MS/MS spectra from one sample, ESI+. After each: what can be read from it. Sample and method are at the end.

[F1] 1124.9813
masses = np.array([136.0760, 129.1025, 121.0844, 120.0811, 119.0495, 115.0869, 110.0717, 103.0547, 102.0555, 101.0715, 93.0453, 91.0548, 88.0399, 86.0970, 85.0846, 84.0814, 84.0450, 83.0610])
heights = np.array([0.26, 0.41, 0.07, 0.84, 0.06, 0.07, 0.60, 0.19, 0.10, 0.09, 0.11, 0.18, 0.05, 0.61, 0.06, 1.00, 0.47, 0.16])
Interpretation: Fragments with one fitting formula: 120.0811 C8H10N+, 115.0869 C5H11N2O+, 110.0717 C5H8N3+, 103.0547 C8H7+, 102.0555 C4H8NO2+, 101.0715 C4H9N2O+, 93.0453 C5H5N2+, 91.0548 C7H7+, 88.0399 C3H6NO2+, 86.0970 C5H12N+, 84.0814 C5H10N+, 84.0450 C4H6NO+, 83.0610 C4H7N2+. Often a marker: 120.0811 (phenylalanine immonium), 110.0717 (histidine immonium), 91.0548 (benzyl or tropylium); isomers are possible. Formula: undetermined. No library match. Eluted at 2.5 min.

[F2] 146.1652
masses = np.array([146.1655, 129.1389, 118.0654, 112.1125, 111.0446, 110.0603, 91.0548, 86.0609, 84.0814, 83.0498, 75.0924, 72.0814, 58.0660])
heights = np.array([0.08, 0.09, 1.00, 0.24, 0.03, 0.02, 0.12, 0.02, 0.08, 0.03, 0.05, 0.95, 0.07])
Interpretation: Best structure, with high confidence: spermidine, NCCCCNCCCN (C7H19N3, [M+H]+). Some main peaks are unassigned, so the spectrum may be mixed. Eluted at 2.4 min.

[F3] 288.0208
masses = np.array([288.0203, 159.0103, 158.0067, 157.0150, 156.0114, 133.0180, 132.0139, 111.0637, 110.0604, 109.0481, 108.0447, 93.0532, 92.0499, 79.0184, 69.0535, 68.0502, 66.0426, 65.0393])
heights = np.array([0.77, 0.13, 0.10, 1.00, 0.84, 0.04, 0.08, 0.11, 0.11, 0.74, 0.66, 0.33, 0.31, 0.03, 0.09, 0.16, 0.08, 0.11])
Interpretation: The ion is C10H11ClN3O3S+. Eluted at 2.4 min.
Annotated peaks: 288.0203 = C10H11ClN3O3S+ precursor; 159.0103 = C4H5N3O2S+•; 156.0114 = C6H6NO2S+; 110.0604 = C6H8NO+; 108.0447 = C6H6NO+; 92.0499 = C6H6N+; 68.0502 = C4H6N+; 65.0393 = C5H5+

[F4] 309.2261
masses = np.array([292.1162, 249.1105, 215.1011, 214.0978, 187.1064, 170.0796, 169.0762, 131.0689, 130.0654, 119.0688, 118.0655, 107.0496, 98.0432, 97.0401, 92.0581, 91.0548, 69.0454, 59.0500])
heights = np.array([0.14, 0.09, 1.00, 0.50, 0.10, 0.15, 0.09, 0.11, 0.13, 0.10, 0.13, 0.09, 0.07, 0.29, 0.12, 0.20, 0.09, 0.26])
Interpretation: Ion formula probably C15H33O6+. Eluted at 2.5 min.

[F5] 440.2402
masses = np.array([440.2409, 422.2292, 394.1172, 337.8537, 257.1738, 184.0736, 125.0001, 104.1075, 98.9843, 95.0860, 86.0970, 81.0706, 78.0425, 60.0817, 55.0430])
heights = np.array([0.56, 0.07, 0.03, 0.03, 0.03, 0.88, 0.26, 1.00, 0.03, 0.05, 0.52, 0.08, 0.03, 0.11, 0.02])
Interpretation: Tentatively the lipid PC 11:0 (C19H38NO8P, [M+H]+). Eluted at 2.4 min.
Annotated peaks: 440.2409 = C19H39NO8P+ precursor; 184.0736 = C5H15NO4P+; 125.0001 = C2H6O4P+; 104.1075 = C5H14NO+; 95.0860 = C7H11+; 86.0970 = C5H12N+; 81.0706 = C6H9+; 60.0817 = C3H10N+

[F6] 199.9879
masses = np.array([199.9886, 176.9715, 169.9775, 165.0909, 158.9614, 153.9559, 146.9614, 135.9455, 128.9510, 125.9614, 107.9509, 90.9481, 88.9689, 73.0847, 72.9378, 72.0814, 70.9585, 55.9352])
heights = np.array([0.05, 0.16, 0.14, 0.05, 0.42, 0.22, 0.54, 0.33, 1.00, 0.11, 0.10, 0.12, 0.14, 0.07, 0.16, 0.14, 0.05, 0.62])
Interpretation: Likely inorganic or metal-containing ion. Eluted at 2.4 min.

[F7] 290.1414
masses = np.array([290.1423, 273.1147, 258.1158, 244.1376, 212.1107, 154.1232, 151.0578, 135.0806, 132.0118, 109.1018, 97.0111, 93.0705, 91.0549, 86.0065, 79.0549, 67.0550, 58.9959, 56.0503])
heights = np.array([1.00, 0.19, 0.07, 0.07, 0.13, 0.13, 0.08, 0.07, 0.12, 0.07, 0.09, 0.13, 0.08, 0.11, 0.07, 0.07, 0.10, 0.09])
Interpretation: C13H24NO4S+; most likely C13H23NO4S as [M+H]+. No structure assigned. Likely class: Carboxylic acids and derivatives. Eluted at 2.4 min.
Candidates for C13H23NO4S [M+H]+, with the chance of each: COC(=O)CCCCCCCC1NC(C(=O)O)CS1 (in silico) 0.19; none of these 0.81
Annotated peaks: 290.1423 = C13H24NO4S+ precursor; 258.1158 = C12H20NO3S+ loss of CH4O; 244.1376 = C12H22NO2S+ loss of CH2O2; 212.1107 = C11H18NOS+ loss of C2H6O3; 154.1232 = C9H16NO+; 151.0578 = C9H11S+; 135.0806 = C9H11O+; 132.0118 = C4H6NO2S+; 109.1018 = C8H13+; 97.0111 = C5H5S+; 93.0705 = C7H9+; 91.0549 = C7H7+; 86.0065 = C3H4NS+; 79.0549 = C6H7+; 67.0550 = C5H7+; 58.9959 = C2H3S+; 56.0503 = C3H6N+

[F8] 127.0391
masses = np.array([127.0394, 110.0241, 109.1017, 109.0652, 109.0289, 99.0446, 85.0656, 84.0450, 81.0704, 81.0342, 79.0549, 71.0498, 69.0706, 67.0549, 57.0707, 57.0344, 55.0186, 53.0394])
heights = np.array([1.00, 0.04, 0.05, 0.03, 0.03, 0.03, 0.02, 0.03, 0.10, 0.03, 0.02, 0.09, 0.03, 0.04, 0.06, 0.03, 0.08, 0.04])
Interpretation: The ion is C6H7O3+. Eluted at 2.4 min.

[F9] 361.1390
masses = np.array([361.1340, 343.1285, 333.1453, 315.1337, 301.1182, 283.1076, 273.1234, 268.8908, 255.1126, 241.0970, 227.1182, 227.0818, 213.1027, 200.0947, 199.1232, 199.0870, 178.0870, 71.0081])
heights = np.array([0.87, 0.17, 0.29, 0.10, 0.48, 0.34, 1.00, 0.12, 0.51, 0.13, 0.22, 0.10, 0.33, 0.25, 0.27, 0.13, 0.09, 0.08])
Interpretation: Mass differences fit CO to 333.1453, C6H10O5 to 199.0870. Formula: undetermined. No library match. Eluted at 2.4 min.

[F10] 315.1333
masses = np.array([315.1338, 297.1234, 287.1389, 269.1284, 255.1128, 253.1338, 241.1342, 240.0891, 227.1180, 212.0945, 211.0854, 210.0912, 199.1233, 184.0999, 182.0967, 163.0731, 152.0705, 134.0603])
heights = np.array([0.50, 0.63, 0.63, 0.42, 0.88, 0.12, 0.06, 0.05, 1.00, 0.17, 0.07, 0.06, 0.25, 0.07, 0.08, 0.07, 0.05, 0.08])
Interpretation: [M+H]+ of C17H18N2O4; a weak lead is C=CC1=C(C)C(=O)NC1=Cc1[nH]c(C=O)c(CCC(=O)O)c1C or something close to it. Likely class: Tetrapyrroles and derivatives. Eluted at 2.5 min.
Candidates for C17H18N2O4 [M+H]+, with the chance of each: C=CC1=C(C)C(=O)NC1=Cc1[nH]c(C=O)c(CCC(=O)O)c1C 0.41; C=CC1=C(C)C(=Cc2[nH]c(C=O)c(CCC(=O)O)c2C)NC1=O 0.23; none of these 0.36
Annotated peaks: 315.1338 = C17H19N2O4+ precursor; 297.1234 = C17H17N2O3+ loss of H2O; 287.1389 = C16H19N2O3+ loss of CO; 269.1284 = C16H17N2O2+ loss of CH2O2; 255.1128 = C15H15N2O2+ loss of C2H4O2; 253.1338 = C16H17N2O+ loss of CH2O3; 241.1342 = C15H17N2O+ loss of C2H2O3; 227.1180 = C14H15N2O+ loss of C3H4O3; 212.0945 = C13H12N2O+•; 210.0912 = C14H12NO+; 199.1233 = C13H15N2+; 182.0967 = C13H12N+; 152.0705 = C8H10NO2+; 134.0603 = C8H8NO+

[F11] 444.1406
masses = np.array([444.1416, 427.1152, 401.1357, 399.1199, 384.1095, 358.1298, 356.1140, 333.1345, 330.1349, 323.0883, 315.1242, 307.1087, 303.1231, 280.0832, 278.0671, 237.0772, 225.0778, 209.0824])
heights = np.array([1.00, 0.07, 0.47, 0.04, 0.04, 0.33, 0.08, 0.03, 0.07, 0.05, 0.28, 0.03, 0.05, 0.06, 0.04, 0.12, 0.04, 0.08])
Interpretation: Likely metal adduct ion. Eluted at 2.5 min.

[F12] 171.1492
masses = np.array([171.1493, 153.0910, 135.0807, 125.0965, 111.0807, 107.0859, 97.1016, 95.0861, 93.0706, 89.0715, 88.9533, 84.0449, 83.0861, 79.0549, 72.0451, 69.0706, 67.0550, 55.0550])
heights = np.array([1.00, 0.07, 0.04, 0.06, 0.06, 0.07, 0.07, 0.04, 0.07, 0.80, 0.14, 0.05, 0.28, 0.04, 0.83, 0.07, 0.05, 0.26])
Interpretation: C9H19N2O+; most likely C9H18N2O as [M+H]+. No structure assigned. Eluted at 2.4 min.
Candidates for C9H18N2O [M+H]+, with the chance of each: 3-Cyclohexyl-1,1-dimethylurea, CN(C)C(=O)NC1CCCCC1 0.39; none of these 0.61
Annotated peaks: 171.1493 = C9H19N2O+ precursor; 125.0965 = C8H13O+ loss of CH6N2; 111.0807 = C7H11O+ loss of C2H8N2; 107.0859 = C8H11+ loss of CH8N2O; 97.1016 = C7H13+ loss of C2H6N2O; 95.0861 = C7H11+ loss of C2H8N2O; 93.0706 = C7H9+ loss of C2H10N2O; 89.0715 = C3H9N2O+ loss of C6H10; 84.0449 = C4H6NO+ loss of C5H13N; 83.0861 = C6H11+ loss of C3H8N2O; 79.0549 = C6H7+ loss of C3H12N2O; 72.0451 = C3H6NO+ loss of C6H13N; 69.0706 = C5H9+; 67.0550 = C5H7+; 55.0550 = C4H7+

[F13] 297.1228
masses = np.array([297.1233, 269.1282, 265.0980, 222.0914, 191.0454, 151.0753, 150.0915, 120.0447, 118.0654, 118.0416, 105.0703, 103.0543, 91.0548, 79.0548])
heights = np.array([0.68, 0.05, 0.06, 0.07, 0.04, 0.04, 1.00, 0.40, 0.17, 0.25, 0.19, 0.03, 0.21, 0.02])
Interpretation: C17H17N2O3+; most likely C17H16N2O3 as [M+H]+. No structure assigned. Eluted at 2.5 min.
Annotated peaks: 297.1233 = C17H17N2O3+ precursor; 265.0980 = C16H13N2O2+ loss of CH4O; 222.0914 = C15H12NO+ loss of C2H5NO2; 191.0454 = C9H7N2O3+; 150.0915 = C9H12NO+; 120.0447 = C7H6NO+; 118.0654 = C8H8N+; 118.0416 = C8H6O+•; 105.0703 = C8H9+; 91.0548 = C7H7+

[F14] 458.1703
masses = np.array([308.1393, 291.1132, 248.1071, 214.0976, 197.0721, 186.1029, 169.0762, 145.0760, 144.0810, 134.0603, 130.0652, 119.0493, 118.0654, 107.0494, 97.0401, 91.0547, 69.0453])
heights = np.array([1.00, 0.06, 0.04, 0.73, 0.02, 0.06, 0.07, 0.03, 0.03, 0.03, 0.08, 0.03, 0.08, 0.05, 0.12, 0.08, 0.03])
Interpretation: Ion formula probably C26H24N3O5+. Eluted at 2.5 min.
Annotated peaks: 308.1393 = C18H18N3O2+; 291.1132 = C18H15N2O2+; 214.0976 = C12H12N3O+; 186.1029 = C11H12N3+; 169.0762 = C11H9N2+; 130.0652 = C9H8N+; 118.0654 = C8H8N+; 107.0494 = C7H7O+; 97.0401 = C4H5N2O+; 91.0547 = C7H7+

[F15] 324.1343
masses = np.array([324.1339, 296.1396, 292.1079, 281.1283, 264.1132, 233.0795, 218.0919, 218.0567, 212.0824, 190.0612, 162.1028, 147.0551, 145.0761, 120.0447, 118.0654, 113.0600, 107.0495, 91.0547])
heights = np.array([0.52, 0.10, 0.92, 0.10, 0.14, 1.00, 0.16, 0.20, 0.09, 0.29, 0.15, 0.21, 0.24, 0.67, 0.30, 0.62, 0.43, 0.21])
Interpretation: Ion formula probably C18H18N3O3+. A better scan would help confirm this. Eluted at 2.4 min.
Annotated peaks: 324.1339 = C18H18N3O3+ precursor; 296.1396 = C17H18N3O2+ loss of CO; 264.1132 = C16H14N3O+ loss of C2H4O2; 233.0795 = C11H11N3O3+•; 218.0567 = C10H8N3O3+; 212.0824 = C12H10N3O+; 190.0612 = C9H8N3O2+; 162.1028 = C9H12N3+; 147.0551 = C8H7N2O+; 145.0761 = C9H9N2+; 120.0447 = C7H6NO+; 118.0654 = C8H8N+; 113.0600 = C6H9O2+; 107.0495 = C7H7O+; 91.0547 = C7H7+

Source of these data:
Species: Mus musculus
Acquired on: Q Exactive Plus
This injection: latitude and longitude as deposited: 35.19 N, 97.44 W; extract: methanol-water then dichloromethane-methanol; method: C8 reverse phase, positive polarity, ddMS2, Q Exactive Plus; material: lung tissue; treatment: influenza A virus infection; health: influenza
Dataset: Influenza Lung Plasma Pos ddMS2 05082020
